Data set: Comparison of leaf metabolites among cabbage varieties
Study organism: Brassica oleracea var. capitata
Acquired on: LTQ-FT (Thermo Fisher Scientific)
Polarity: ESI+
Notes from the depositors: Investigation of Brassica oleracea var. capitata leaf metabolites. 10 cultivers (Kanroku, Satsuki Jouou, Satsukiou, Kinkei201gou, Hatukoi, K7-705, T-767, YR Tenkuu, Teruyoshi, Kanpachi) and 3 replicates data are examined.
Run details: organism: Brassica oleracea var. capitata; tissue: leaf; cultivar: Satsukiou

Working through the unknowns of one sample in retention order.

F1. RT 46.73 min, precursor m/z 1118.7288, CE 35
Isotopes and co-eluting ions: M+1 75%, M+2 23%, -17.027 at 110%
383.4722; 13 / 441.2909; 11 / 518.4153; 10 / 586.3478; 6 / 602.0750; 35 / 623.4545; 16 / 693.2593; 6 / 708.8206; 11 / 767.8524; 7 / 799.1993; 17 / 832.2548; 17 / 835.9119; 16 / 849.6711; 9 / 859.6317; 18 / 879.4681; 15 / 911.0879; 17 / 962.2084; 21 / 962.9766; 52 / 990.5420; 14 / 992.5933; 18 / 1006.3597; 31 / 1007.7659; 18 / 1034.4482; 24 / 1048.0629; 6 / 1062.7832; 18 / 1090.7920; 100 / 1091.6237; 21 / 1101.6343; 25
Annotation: Ion formula C60H96N9O11+; adduct and structure open. This ion alone may not settle the call. Some main peaks are unassigned, so the spectrum may be mixed.

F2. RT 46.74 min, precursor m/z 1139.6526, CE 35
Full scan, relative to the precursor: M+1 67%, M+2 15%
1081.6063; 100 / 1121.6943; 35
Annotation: [M+K]+ of C60H92N8O11; probably Aureobasidin A, CCC(C)C1NC(=O)C2CCCN2C(=O)C(Cc2ccccc2)N(C)C(=O)C(Cc2ccccc2)NC(=O)C(C(C)C)N(C)C(=O)C(C(C)CC)OC(=O)C(C(C)(C)O)N(C)C(=O)C(CC(C)C)NC(=O)C(C(C)C)N(C)C1=O or a near isomer. This ion alone may not settle the call. (p = 0.81)

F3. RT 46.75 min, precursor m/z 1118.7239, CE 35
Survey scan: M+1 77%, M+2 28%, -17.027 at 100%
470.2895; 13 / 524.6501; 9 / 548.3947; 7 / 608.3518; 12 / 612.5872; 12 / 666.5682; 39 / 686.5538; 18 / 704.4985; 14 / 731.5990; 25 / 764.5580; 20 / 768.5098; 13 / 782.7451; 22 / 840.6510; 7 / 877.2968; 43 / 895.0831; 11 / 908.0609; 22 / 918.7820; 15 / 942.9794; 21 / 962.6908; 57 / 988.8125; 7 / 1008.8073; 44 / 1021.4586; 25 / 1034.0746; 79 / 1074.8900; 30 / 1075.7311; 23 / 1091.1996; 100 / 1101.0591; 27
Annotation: Ion formula probably C60H96N9O11+. This ion alone may not settle the call. Some main peaks are unassigned, so the spectrum may be mixed.

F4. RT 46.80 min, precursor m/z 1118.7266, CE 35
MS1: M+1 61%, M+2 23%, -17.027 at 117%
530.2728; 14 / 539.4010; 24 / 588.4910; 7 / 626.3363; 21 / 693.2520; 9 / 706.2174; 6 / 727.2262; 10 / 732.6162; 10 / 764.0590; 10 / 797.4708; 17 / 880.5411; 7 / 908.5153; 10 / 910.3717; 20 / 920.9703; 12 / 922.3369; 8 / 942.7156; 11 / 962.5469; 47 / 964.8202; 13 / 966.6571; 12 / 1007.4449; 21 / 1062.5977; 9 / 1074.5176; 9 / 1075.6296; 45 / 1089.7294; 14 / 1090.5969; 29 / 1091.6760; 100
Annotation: Ion formula C60H96N9O11+; adduct and structure open. This ion alone may not settle the call. Some main peaks are unassigned, so the spectrum may be mixed.

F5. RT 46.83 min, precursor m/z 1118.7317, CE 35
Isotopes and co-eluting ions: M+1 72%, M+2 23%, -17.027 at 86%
432.1382; 26 / 573.2444; 53 / 581.7100; 40 / 606.7531; 18 / 622.4749; 35 / 799.5103; 33 / 803.3689; 33 / 816.3599; 17 / 825.6511; 21 / 828.6682; 33 / 833.0420; 21 / 850.9012; 34 / 862.4132; 27 / 877.5110; 25 / 879.3241; 52 / 909.5455; 38 / 928.7620; 37 / 980.6588; 37 / 990.4827; 55 / 1003.4774; 16 / 1008.7261; 38 / 1022.5454; 31 / 1046.6456; 49 C57H88N7O11+ loss of C3H8N2 / 1075.1401; 45 / 1075.9045; 26 / 1090.7047; 53 / 1091.7213; 100 C59H95N8O11+ loss of HCN / 1102.0103; 17
Annotation: Tentatively Aureobasidin A, CCC(C)C1NC(=O)C2CCCN2C(=O)C(Cc2ccccc2)N(C)C(=O)C(Cc2ccccc2)NC(=O)C(C(C)C)N(C)C(=O)C(C(C)CC)OC(=O)C(C(C)(C)O)N(C)C(=O)C(CC(C)C)NC(=O)C(C(C)C)N(C)C1=O or a related isomer (C60H92N8O11, [M+NH4]+). This ion alone may not settle the call. (p = 0.50)

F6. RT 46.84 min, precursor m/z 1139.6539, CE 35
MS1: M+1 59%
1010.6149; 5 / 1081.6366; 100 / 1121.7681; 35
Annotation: [M+K]+ of C60H92N8O11; probably Aureobasidin A, CCC(C)C1NC(=O)C2CCCN2C(=O)C(Cc2ccccc2)N(C)C(=O)C(Cc2ccccc2)NC(=O)C(C(C)C)N(C)C(=O)C(C(C)CC)OC(=O)C(C(C)(C)O)N(C)C(=O)C(CC(C)C)NC(=O)C(C(C)C)N(C)C1=O or a near isomer. This ion alone may not settle the call. (p = 0.86)

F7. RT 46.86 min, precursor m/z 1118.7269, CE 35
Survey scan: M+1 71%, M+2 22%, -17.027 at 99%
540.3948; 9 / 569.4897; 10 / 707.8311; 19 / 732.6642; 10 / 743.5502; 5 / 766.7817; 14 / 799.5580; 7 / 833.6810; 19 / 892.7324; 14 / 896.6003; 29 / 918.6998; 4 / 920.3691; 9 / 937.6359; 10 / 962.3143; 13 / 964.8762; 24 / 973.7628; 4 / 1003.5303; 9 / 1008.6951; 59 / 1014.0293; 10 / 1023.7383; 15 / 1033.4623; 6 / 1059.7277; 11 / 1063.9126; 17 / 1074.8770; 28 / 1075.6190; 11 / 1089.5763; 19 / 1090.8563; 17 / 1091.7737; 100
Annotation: Ion formula probably C60H96N9O11+. This ion alone may not settle the call. Some main peaks are unassigned, so the spectrum may be mixed.

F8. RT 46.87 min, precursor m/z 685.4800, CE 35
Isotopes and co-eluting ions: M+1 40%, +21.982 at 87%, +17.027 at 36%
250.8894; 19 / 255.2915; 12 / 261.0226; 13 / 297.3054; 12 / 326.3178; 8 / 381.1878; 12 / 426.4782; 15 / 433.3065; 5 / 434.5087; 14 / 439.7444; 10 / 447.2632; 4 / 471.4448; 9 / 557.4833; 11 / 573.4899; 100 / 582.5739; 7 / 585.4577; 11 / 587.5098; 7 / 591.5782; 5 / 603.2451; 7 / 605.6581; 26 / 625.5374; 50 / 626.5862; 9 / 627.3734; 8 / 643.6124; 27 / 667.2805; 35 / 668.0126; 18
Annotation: Ion formula probably C38H70O8P+. Some main peaks are unassigned, so the spectrum may be mixed.

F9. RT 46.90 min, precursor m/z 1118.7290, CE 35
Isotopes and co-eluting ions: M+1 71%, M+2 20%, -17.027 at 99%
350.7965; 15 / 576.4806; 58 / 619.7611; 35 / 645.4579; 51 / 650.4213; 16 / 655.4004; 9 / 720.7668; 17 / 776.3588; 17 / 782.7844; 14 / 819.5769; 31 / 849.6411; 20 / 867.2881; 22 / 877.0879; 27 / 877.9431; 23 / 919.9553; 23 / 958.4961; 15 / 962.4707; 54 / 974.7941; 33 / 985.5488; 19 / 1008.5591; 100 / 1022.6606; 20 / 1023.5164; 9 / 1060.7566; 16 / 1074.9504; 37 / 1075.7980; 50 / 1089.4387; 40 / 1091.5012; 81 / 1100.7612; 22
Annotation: Ion formula C60H96N9O11+; adduct and structure open. This ion alone may not settle the call. Some main peaks are unassigned, so the spectrum may be mixed.

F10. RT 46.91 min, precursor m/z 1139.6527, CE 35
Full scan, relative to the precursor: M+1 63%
1010.5049; 4 C52H73KN7O11+ / 1081.6047; 100 / 1121.1775; 5 / 1121.7993; 32
Annotation: [M+K]+ of C60H92N8O11; probably Aureobasidin A, CCC(C)C1NC(=O)C2CCCN2C(=O)C(Cc2ccccc2)N(C)C(=O)C(Cc2ccccc2)NC(=O)C(C(C)C)N(C)C(=O)C(C(C)CC)OC(=O)C(C(C)(C)O)N(C)C(=O)C(CC(C)C)NC(=O)C(C(C)C)N(C)C1=O or a near isomer. This ion alone may not settle the call. (p = 0.85)

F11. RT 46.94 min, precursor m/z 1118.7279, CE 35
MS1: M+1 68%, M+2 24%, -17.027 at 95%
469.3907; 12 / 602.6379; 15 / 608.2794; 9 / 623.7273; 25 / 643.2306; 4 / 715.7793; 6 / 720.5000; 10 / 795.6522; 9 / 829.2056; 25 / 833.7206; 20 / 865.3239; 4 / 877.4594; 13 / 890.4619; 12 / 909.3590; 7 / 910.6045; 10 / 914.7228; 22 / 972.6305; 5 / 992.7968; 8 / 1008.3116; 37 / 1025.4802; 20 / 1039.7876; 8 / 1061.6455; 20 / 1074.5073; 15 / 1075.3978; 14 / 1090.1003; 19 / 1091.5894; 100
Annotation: Ion formula probably C60H96N9O11+. This ion alone may not settle the call. Some main peaks are unassigned, so the spectrum may be mixed.

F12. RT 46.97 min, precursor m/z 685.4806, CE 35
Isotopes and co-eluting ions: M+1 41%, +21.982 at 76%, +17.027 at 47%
252.1378; 9 / 286.7991; 12 / 317.2995; 28 / 342.2740; 9 / 345.1021; 4 / 348.3390; 13 / 363.3785; 8 / 389.3235; 14 C22H45O5+ / 405.0742; 13 / 416.8178; 17 / 429.3172; 23 / 475.5380; 4 / 487.5344; 10 / 569.4700; 6 C34H66O4P+ / 573.4891; 100 C37H65O4+ / 587.3717; 54 C31H56O8P+ loss of C7H14 / 593.3898; 27 / 597.3209; 12 / 605.6220; 17 / 625.2841; 8 / 642.1250; 10 / 643.9134; 5 / 653.2451; 21 / 666.7203; 14
Annotation: Ion formula probably C38H70O8P+. (p = 0.55).
Candidates for C38H69O8P [M+H]+, with the chance of each: 0.13 CCCCCC=CCC=CCCCCCCCC(=O)OC(COC(=O)CCCCCCCC=CCCCCCC)COP(=O)(O)OC | 0.08 CCCCC=CCC=CCCCCCCCC(=O)OC(COC(=O)CCCCCCCC=CCCCCCCC)COP(=O)(O)OC | 0.05 CCCCCC=CCCCCCCCC(=O)OCC(COP(=O)(O)OC)OC(=O)CCCCCCCC=CCC=CCCCCCC | 0.05 CCCC=CCC=CCCCCCCCC(=O)OC(COC(=O)CCCCCCCC=CCCCCCCCC)COP(=O)(O)OC | 0.05 CCC=CCC=CCC=CCCCCCCCCCC(=O)OC(COC(=O)CCCCCCCCCCCCC)COP(=O)(O)OC | 0.64 other

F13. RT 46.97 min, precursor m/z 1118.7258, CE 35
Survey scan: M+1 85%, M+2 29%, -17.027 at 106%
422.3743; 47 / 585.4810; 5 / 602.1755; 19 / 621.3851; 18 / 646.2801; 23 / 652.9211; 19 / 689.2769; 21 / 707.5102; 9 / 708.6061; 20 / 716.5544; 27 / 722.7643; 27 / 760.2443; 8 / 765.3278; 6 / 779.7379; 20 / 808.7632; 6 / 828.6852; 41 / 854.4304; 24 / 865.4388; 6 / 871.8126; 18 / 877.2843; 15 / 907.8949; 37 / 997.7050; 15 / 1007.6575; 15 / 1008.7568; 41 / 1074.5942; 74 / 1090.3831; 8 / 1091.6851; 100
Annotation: Ion formula probably C60H96N9O11+. This ion alone may not settle the call. Some main peaks are unassigned, so the spectrum may be mixed.

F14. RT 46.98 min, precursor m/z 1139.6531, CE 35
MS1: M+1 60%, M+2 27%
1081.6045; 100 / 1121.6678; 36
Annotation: Tentatively Aureobasidin A, CCC(C)C1NC(=O)C2CCCN2C(=O)C(Cc2ccccc2)N(C)C(=O)C(Cc2ccccc2)NC(=O)C(C(C)C)N(C)C(=O)C(C(C)CC)OC(=O)C(C(C)(C)O)N(C)C(=O)C(CC(C)C)NC(=O)C(C(C)C)N(C)C1=O or a related isomer (C60H92N8O11, [M+K]+). This ion alone may not settle the call. (p = 0.66)

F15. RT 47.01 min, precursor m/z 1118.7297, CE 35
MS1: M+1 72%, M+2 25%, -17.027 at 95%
477.5312; 15 / 504.4180; 29 / 667.0457; 10 / 677.3635; 8 / 706.3980; 37 / 712.4796; 41 / 722.8108; 40 / 736.4283; 65 / 739.3271; 34 C36H47N6O11+ / 763.6342; 36 / 780.8419; 20 / 819.7271; 46 / 861.2048; 26 / 863.5581; 49 / 887.5342; 12 / 910.6482; 32 / 920.5605; 43 / 945.0154; 10 / 961.6261; 24 / 964.8990; 9 / 991.0701; 19 / 1008.8202; 48 / 1022.8706; 9 / 1029.5984; 27 / 1075.8405; 40 / 1089.5178; 46 / 1091.6317; 100 / 1101.3942; 13
Annotation: Ion formula probably C60H96N9O11+. This ion alone may not settle the call. (p = 0.71)

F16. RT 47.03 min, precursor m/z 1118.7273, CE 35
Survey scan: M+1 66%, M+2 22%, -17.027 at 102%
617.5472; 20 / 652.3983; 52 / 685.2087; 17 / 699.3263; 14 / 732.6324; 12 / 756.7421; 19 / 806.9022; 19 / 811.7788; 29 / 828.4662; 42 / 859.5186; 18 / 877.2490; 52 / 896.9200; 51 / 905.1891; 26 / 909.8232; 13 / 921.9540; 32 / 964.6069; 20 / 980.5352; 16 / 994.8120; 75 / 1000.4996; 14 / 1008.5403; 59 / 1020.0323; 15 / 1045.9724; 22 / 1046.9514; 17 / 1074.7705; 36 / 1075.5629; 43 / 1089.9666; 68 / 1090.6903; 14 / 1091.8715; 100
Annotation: Ion formula probably C60H96N9O11+. This ion alone may not settle the call. Some main peaks are unassigned, so the spectrum may be mixed.

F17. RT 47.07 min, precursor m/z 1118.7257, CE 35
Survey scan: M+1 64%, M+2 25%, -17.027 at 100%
361.7267; 24 / 434.7165; 39 / 461.3241; 18 / 513.8317; 11 / 575.6155; 9 / 639.7262; 40 / 652.6857; 38 C40H86N5O+ / 654.5762; 45 / 666.4676; 37 / 681.4130; 41 / 693.5205; 47 / 722.1742; 19 / 746.5609; 24 / 850.6038; 36 / 854.7968; 17 / 877.4661; 100 C46H65N6O11+ / 880.6676; 95 / 887.7430; 17 / 895.6694; 16 / 899.3373; 51 / 910.7028; 42 / 944.6311; 68 / 962.6866; 65 / 988.5509; 29 / 1005.9368; 29 / 1075.6016; 28 / 1090.8975; 36 / 1091.8225; 41
Annotation: Ion formula probably C60H96N9O11+. This ion alone may not settle the call. (p = 0.81)

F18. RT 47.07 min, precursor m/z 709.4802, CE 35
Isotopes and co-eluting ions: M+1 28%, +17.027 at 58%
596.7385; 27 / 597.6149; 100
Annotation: Ion formula probably C40H70O8P+. This scan alone may not settle the call. Some main peaks are unassigned, so the spectrum may be mixed.

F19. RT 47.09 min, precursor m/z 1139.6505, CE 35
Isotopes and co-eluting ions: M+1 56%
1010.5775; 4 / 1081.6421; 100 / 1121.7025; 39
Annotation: [M+K]+ of C60H92N8O11; probably Aureobasidin A, CCC(C)C1NC(=O)C2CCCN2C(=O)C(Cc2ccccc2)N(C)C(=O)C(Cc2ccccc2)NC(=O)C(C(C)C)N(C)C(=O)C(C(C)CC)OC(=O)C(C(C)(C)O)N(C)C(=O)C(CC(C)C)NC(=O)C(C(C)C)N(C)C1=O or a near isomer. This ion alone may not settle the call. (p = 0.72)
